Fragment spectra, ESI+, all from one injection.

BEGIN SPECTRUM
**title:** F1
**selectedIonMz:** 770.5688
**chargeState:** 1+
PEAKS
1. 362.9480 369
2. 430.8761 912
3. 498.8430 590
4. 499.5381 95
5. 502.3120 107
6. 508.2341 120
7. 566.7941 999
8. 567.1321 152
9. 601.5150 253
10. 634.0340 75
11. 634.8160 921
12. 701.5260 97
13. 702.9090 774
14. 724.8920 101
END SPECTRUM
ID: Ion formula probably C43H81NO8P+. Much of the strong signal is not assigned to this ion. RT 10.2 min.

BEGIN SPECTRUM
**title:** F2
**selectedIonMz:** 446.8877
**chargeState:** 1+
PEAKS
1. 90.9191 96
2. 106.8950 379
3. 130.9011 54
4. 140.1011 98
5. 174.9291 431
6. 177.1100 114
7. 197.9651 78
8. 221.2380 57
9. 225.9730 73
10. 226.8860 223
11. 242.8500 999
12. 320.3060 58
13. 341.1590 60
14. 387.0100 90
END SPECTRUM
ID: Likely inorganic or metal-containing ion. RT 10.1 min.

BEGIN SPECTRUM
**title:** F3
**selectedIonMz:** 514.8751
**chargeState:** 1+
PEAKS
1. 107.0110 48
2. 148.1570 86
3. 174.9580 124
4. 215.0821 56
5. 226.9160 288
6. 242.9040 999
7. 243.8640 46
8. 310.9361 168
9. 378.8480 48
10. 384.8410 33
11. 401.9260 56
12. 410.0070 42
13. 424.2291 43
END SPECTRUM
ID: Likely inorganic or metal-containing ion. RT 9.6 min.

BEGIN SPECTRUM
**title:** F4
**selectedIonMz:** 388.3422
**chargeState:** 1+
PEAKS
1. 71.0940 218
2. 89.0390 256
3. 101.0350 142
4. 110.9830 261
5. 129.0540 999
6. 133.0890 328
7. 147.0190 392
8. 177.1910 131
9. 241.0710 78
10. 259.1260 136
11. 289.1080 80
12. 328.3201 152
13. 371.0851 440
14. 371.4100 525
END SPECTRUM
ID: Ion formula probably C22H46NO4+. Much of the strong signal is not assigned to this ion. RT 9.9 min.

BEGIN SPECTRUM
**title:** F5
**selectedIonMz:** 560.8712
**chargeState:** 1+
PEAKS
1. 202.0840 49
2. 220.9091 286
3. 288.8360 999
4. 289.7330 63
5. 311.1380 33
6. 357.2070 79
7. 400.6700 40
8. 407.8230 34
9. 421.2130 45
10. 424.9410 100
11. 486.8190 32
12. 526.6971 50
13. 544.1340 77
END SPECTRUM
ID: Likely inorganic or metal-containing ion. RT 10.2 min.

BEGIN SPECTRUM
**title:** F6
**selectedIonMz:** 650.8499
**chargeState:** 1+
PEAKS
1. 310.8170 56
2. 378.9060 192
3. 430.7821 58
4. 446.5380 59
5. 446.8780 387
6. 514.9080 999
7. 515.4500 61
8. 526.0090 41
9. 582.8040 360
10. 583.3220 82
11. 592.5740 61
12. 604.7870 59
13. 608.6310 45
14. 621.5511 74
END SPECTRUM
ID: Likely inorganic or metal-containing ion. RT 10.0 min.

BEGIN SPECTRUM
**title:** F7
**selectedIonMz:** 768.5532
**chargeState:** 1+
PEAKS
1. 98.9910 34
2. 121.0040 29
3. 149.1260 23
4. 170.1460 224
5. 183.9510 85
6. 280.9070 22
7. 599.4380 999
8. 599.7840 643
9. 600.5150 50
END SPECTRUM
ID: Ion formula probably C43H79NO8P+. RT 10.0 min.

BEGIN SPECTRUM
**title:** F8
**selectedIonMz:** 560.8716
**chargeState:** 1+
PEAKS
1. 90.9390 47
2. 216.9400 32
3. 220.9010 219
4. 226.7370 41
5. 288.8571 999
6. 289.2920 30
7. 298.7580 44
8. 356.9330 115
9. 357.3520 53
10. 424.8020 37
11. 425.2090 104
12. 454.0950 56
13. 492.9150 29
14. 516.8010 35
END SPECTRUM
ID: Likely inorganic or metal-containing ion. RT 9.6 min.

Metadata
Sample origin: Komagataella phaffii
MS platform: Orbitrap ID-X
Study design: Lipidomics of the yeast Komagataella phaffii by reverse-phase LC-MS/MS and MSn on an Orbitrap ID-X. The data set serves lipid annotation using MS3 fragmentation; no experimental groups are compared.
Sample: material: yeast cells; method: reverse phase, positive mode, MSn (MS3) on Orbitrap ID-X
Study: Komagataella phaffii lipids RP IDX
